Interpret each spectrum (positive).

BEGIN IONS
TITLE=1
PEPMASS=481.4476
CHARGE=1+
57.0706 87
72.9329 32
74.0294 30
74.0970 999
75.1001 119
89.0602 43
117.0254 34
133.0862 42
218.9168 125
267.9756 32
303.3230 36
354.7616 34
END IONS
By mass alone: 74.0970 C4H12N+, 57.0706 C4H9+. Tentative formulas, best first: C28H57N4O2+, score 0.19. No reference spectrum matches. RT 10.9 min.

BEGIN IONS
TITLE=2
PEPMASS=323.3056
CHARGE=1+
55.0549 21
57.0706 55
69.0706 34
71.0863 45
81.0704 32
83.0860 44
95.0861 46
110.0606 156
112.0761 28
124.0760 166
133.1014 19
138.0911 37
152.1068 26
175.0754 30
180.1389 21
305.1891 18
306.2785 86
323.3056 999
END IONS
Ion formula probably C20H39N2O+. (p = 0.87). RT 10.5 min.
Peak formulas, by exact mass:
- 323.3056 C20H39N2O+ (precursor)
- 180.1389 C11H18NO+
- 152.1068 C9H14NO+
- 138.0911 C8H12NO+
- 133.1014 C10H13+
- 124.0760 C7H10NO+
- 112.0761 C6H10NO+
- 110.0606 C6H8NO+
- 95.0861 C7H11+
- 83.0860 C6H11+
- 81.0704 C6H9+
- 71.0863 C5H11+
- 69.0706 C5H9+
- 57.0706 C4H9+
- 55.0549 C4H7+

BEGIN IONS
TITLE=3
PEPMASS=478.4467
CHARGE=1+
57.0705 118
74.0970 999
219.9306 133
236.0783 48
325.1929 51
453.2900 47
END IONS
By mass alone: 74.0970 C4H12N+, 57.0705 C4H9+. Formula: undetermined. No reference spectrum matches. RT 11.1 min.

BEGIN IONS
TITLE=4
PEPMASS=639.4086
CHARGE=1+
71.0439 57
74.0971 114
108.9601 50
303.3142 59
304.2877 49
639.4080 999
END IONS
Ion formula C33H60NaO10+; adduct and structure open. This ion alone may not settle the call. RT 10.3 min.

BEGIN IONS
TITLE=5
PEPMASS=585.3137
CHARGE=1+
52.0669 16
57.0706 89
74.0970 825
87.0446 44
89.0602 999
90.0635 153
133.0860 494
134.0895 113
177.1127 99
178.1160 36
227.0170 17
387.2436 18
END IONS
By mass alone: 133.0860 C6H13O3+, 89.0602 C4H9O2+, 74.0970 C4H12N+, 57.0706 C4H9+. Possible markers: 133.0860 (polyethylene glycol unit), 89.0602 (polyethylene glycol unit). Formula: undetermined. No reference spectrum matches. RT 10.8 min.

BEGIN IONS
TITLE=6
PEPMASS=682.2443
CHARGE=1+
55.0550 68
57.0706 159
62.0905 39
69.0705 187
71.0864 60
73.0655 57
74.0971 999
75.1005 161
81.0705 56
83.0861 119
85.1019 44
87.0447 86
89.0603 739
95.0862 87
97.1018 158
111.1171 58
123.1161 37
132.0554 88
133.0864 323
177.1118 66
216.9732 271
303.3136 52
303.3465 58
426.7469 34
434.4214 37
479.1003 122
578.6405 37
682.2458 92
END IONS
By mass alone: 133.0864 C6H13O3+, 111.1171 C8H15+, 97.1018 C7H13+, 95.0862 C7H11+, 89.0603 C4H9O2+, 87.0447 C4H7O2+, 83.0861 C6H11+, 81.0705 C6H9+, 74.0971 C4H12N+, 73.0655 C4H9O+, 69.0705 C5H9+. Possible markers: 133.0864 (polyethylene glycol unit), 89.0603 (polyethylene glycol unit). Formula: undetermined. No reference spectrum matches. RT 11.3 min.

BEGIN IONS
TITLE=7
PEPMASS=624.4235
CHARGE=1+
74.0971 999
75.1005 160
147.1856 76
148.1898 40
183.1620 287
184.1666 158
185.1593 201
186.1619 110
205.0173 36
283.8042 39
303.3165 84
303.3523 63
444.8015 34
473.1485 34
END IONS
By mass alone: 74.0971 C4H12N+. Tentative formulas, best first: C31H63NO9P+, score 0.09. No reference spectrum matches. RT 11.3 min.

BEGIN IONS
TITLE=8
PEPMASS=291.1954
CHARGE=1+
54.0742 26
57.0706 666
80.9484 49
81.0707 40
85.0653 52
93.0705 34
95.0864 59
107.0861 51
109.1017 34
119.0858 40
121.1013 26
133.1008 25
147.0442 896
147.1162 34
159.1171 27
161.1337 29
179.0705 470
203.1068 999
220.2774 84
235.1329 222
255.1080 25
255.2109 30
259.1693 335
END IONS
Tentatively COC(=O)C=Cc1cc(C(C)(C)C)c(O)c(C(C)(C)C)c1 (C18H26O3, [M+H]+). Likely class: Cinnamic acids and derivatives. (p = 0.55). RT 10.4 min.
Ranked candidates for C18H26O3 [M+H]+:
- COC(=O)C=Cc1cc(C(C)(C)C)c(O)c(C(C)(C)C)c1 (55%)
- COC(=O)C=Cc1cc(C(C)(C)C)cc(C(C)(C)C)c1O (9%)
- something else (36%)
Peak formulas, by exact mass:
- 259.1693 C17H23O2+
- 235.1329 C14H19O3+
- 203.1068 C13H15O2+
- 179.0705 C10H11O3+
- 147.0442 C9H7O2+
- 119.0858 C9H11+
- 107.0861 C8H11+
- 95.0864 C7H11+
- 85.0653 C5H9O+
- 81.0707 C6H9+
- 57.0706 C4H9+

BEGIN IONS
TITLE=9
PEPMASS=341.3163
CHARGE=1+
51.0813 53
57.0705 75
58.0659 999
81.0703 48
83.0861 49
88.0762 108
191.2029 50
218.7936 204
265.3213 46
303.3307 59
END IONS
Ion formula probably C20H41N2O2+. (p = 0.78). RT 10.6 min.
Ranked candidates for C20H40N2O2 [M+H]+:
- CC(C)CCC(CC(=O)NCCCN(C)C)C1CCOC(C)(C)C1 (22%)
- CC1(C)CC(OCCOC2CC(C)(C)NC(C)(C)C2)CC(C)(C)N1 (14%)
- CCCCOC(C)C(=O)N(CCCC)C1CC(C)(C)NC(C)(C)C1 (4%)
- something else (60%)
Peak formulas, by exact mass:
- 88.0762 C4H10NO+
- 83.0861 C6H11+
- 81.0703 C6H9+
- 58.0659 C3H8N+
- 57.0705 C4H9+

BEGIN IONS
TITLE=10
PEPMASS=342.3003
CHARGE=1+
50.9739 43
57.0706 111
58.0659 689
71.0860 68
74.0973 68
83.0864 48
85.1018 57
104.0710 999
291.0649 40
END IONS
Likely formula C20H39NO3 ([M+H]+, ion C20H40NO3+). Likely class: Carboxylic acids and derivatives. (p = 0.84). RT 10.8 min.
Peak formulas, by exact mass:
- 104.0710 C4H10NO2+
- 85.1018 C6H13+
- 83.0864 C6H11+
- 74.0973 C4H12N+
- 71.0860 C5H11+
- 58.0659 C3H8N+
- 57.0706 C4H9+

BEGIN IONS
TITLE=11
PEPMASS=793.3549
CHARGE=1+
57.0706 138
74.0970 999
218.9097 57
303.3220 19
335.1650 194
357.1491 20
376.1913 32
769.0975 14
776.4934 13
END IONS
By mass alone: 74.0970 C4H12N+, 57.0706 C4H9+. Formula: undetermined. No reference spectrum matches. RT 11.5 min.

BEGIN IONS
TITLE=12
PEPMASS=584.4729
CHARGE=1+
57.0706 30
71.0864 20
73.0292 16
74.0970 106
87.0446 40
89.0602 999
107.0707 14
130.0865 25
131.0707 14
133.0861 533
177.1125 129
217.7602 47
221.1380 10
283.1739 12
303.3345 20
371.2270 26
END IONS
[M+NH4]+ of C30H62O9; a weak lead is CCCCCCCCCCCCCCOCCOCCOCCOCCOCCOCCOCCOCCO or something close to it. Likely class: Organooxygen compounds. (p = 0.59). RT 10.9 min.
Ranked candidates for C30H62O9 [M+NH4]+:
- CCCCCCCCCCCCCCOCCOCCOCCOCCOCCOCCOCCOCCO (59%)
- something else (41%)
Peak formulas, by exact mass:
- 177.1125 C8H17O4+
- 133.0861 C6H13O3+
- 89.0602 C4H9O2+
- 87.0446 C4H7O2+

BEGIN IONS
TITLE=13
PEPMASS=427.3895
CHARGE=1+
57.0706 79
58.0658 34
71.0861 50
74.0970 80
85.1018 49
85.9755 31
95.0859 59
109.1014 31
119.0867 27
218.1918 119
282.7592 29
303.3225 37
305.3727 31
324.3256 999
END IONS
Ion formula C25H51N2O3+; adduct and structure open. RT 10.1 min.

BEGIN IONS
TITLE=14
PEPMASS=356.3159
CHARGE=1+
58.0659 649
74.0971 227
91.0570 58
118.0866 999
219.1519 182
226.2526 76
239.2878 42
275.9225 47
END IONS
Likely formula C21H41NO3 ([M+H]+, ion C21H42NO3+). (p = 0.71). RT 11.1 min.
Peak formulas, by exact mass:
- 118.0866 C5H12NO2+
- 74.0971 C4H12N+
- 58.0659 C3H8N+

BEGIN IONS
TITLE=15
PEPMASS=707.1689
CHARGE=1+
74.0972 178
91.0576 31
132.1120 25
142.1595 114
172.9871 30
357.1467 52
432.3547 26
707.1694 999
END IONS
By mass alone: 142.1595 C9H20N+, 74.0972 C4H12N+. Formula: undetermined. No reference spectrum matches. RT 11.5 min.

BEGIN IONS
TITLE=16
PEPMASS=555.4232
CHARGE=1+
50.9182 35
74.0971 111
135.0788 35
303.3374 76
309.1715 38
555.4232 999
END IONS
Ion formula probably C30H60NaO7+. This ion alone may not settle the call. RT 11.4 min.

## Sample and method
Source given for the study: environmental samples
Instrument: Q Exactive HF
Preparation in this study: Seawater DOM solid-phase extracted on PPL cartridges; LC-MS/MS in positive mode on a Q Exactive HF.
Method: LC-MS/MS positive mode, Q Exactive HF
Extract: PPL solid-phase extraction
Setting: ocean cast 12
Material: seawater dissolved organic matter
Title: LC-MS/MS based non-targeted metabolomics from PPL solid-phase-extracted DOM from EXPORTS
